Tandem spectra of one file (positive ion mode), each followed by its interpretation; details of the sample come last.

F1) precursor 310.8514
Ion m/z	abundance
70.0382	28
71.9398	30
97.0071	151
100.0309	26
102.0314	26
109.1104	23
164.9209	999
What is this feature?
Reads as inorganic or metal-containing ion. A better scan would help confirm this. Estimated probability 0.78. RT = 34.8 min Energy setting: 27.5.

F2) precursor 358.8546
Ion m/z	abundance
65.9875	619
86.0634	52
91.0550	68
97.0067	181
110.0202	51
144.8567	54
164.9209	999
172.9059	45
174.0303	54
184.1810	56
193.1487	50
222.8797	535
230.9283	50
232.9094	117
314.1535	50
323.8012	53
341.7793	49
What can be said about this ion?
Reads as inorganic or metal-containing ion. Estimated probability 0.80. The spectrum may be mixed. RT = 34.8 min Energy setting: 27.5.

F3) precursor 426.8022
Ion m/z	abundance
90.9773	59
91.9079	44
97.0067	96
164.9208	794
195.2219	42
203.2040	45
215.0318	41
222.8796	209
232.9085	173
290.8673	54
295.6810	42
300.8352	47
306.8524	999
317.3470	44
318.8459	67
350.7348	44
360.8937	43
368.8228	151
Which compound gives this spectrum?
Reads as inorganic or metal-containing ion. Estimated probability 0.80. The spectrum may be mixed. RT = 34.8 min Energy setting: 27.5.

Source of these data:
Source: Homo sapiens
Instrument: Thermo Q Exactive Orbitrap
Study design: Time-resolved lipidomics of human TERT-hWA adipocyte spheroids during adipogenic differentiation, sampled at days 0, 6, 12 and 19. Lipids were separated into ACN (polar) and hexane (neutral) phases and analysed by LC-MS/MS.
This injection: time: day 0; strain: TERT-hWA; material: Adipocyte spheroids; treatment: adipogenic differentiation cocktail; method: hexane phase; reversed phase C18; positive mode; extract: hexane phase
Dataset: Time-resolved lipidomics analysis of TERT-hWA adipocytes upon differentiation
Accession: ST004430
